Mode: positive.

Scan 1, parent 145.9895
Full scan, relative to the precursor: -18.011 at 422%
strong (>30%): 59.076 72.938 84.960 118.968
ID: Likely inorganic or metal-containing ion. RT = 847 s CE 30.

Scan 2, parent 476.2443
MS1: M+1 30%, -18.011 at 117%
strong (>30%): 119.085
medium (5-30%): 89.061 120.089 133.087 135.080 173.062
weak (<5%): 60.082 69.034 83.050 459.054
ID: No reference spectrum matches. Formula: undetermined. Low-mass fragments fit 133.087 C6H13O3+, 119.085 C9H11+, 89.061 C4H9O2+. RT = 852 s CE 30.

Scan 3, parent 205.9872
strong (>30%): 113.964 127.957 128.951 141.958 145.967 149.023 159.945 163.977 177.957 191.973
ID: Likely inorganic or metal-containing ion. RT = 848 s CE 30.

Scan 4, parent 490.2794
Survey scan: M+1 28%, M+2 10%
strong (>30%): 119.086 [C9H11+]
medium (5-30%): 59.050 [C3H7O+] 74.097 120.089 135.080 [C9H11O+]
weak (<5%): 69.034 70.016 75.100 173.062 473.090
ID: Tentative composition C27H40NO7+. RT = 851 s CE 30.

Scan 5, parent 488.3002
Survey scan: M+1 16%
strong (>30%): 74.097 [C4H12N+]
medium (5-30%): 119.086 [C9H11+]
ID: Tentative composition C28H42NO6+. A better scan would help confirm this. RT = 852 s CE 30.

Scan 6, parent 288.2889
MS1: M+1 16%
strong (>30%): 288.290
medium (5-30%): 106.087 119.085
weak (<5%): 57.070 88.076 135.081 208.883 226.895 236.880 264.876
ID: Ion formula C17H38NO2+; adduct and structure open. RT = 853 s CE 30.

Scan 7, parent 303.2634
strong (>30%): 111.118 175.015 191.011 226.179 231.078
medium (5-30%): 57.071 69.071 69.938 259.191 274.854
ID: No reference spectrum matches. Formula: undetermined. Low-mass fragments fit 111.118 C8H15+, 69.071 C5H9+. RT = 848 s CE 30.

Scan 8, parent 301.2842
strong (>30%): 240.233 [C15H30NO+ (C2H7NO lost)]
medium (5-30%): 241.236 254.846 272.856
weak (<5%): 197.081 244.859 301.285 [C17H37N2O2+ precursor]
ID: [M+H]+ of C17H36N2O2; probably lauramidopropyl dimethylamine oxide, CCCCCCCCCCCC(=O)NCCC[N+](C)(C)[O-] or a near isomer. Likely class: Fatty Acyls. RT = 853 s CE 30.
Chance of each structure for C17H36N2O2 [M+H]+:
  lauramidopropyl dimethylamine oxide, CCCCCCCCCCCC(=O)NCCC[N+](C)(C)[O-]: 0.74
  other: 0.26

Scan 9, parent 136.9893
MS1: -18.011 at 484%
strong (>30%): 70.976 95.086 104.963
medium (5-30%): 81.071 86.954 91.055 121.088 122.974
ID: Probably not a sample metabolite as such: iron adduct ion, FeC2H9O3+. RT = 850 s CE 30.

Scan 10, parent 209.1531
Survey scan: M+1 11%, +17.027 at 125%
strong (>30%): 209.155 [C13H21O2+ precursor]
weak (<5%): 81.071 [C6H9+ (C7H12O2 lost)] 84.961 95.086 [C7H11+ (C6H10O2 lost)] 104.963 107.086 [C8H11+ (C5H10O2 lost)] 109.101 [C8H13+ (C5H8O2 lost)] 121.101 [C9H13+ (C4H8O2 lost)] 133.101 [C10H13+ (C3H8O2 lost)] 164.107
ID: Ion formula C13H21O2+; adduct and structure open. RT = 849 s CE 30.
Chance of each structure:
  CC(=O)C=CC12OC1(C)CCCC2(C)C as [M+H]+: 0.07
  2-(6-hydroxy-6-methyloctyl)-2H-furan-5-one, CCC(C)(O)CCCCCC1C=CC(=O)O1 as [M+H-H2O]+: 0.06
  other: 0.87

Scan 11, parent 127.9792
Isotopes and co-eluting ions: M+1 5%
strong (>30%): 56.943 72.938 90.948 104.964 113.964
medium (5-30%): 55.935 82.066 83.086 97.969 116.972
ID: Likely inorganic or metal-containing ion. RT = 850 s CE 30.

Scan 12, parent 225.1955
strong (>30%): 225.196 [C13H25N2O+ precursor]
medium (5-30%): 73.040 [C2H5N2O+ (C11H20 lost)] 81.071 [C6H9+ (C7H16N2O lost)] 83.086 [C6H11+ (C7H14N2O lost)] 95.086 [C7H11+ (C6H14N2O lost)] 109.101 [C8H13+ (C5H12N2O lost)] 163.148 [C12H19+ (CH6N2O lost)] 165.163 180.175 [C12H22N+ (CH3NO lost)] 182.190
ID: Tentative composition C13H25N2O+. The call may need more than this one scan. RT = 850 s CE 30.

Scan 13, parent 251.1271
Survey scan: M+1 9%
strong (>30%): 149.023 [C8H5O3+ (C6H14O lost)]
medium (5-30%): 57.071 [C4H9+ (C10H10O4 lost)] 98.984 177.055 [C10H9O3+ (C4H10O lost)] 219.049
weak (<5%): 73.066 141.001 150.028 220.147
ID: Ion C14H19O4+, likely [M+H]+ of C14H18O4; structure open. Likely class: Benzene and substituted derivatives. RT = 851 s CE 30.
Chance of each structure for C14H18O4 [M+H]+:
  2-O-butyl 1-O-ethyl benzene-1,2-dicarboxylate, CCCCOC(=O)c1ccccc1C(=O)OCC: 0.07
  1-O-ethyl 2-O-(2-methylpropyl) benzene-1,2-dicarboxylate, CCOC(=O)c1ccccc1C(=O)OCC(C)C: 0.04
  other: 0.89

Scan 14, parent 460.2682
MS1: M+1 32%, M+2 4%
strong (>30%): 119.085
medium (5-30%): 71.086 120.089 135.080
weak (<5%): 57.071 69.034 85.102 117.074 129.055 301.290
ID: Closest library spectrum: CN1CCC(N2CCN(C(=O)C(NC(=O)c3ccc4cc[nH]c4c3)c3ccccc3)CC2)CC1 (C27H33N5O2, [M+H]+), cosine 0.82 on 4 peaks; too weak to name it. Candidate ion formulas, none certain: C26H38NO6+ 0.69. Assuming C26H38NO6+: peaks explained: 135.080 C9H11O+, 129.055 C6H9O3+, 119.085 C9H11+, 71.086 C5H11+, 57.071 C4H9+. RT = 849 s CE 30.

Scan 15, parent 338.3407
strong (>30%): 57.071 [C4H9+] 69.071 [C5H9+] 71.086 [C5H11+] 83.086 [C6H11+] 95.086 [C7H11+] 97.102 [C7H13+] 135.116 171.139 324.893 338.344 [C22H44NO+ precursor]
ID: Tentatively the lipid FA 22:1 amide (C22H43NO, [M+H]+). RT = 847 s CE 30.

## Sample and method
Organism: Homo sapiens
Instrument: Agilent 6545 QTOF
Preparation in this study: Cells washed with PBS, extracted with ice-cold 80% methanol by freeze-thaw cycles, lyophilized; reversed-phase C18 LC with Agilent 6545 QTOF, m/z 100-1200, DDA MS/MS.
Extract: 80% methanol
Strain: MDA-MB-231
Material: breast cancer cells
Genotype: KDM2B knockdown (shKDM2B)
This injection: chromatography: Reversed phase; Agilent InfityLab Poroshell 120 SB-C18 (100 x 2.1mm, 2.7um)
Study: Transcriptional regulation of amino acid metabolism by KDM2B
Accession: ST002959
